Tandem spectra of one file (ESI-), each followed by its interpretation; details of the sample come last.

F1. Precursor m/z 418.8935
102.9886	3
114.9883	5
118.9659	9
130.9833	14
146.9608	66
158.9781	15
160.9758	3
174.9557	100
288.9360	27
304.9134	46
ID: Likely inorganic or metal-containing ion. Estimated probability 0.80.

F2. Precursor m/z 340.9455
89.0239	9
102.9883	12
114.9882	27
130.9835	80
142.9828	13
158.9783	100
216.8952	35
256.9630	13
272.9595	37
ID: Likely inorganic or metal-containing ion. Estimated probability 0.80.

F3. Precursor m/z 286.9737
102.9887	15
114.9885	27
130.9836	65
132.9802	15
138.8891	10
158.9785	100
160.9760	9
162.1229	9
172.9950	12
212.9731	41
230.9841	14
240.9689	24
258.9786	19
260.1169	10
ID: Likely inorganic or metal-containing ion. Estimated probability 0.65.
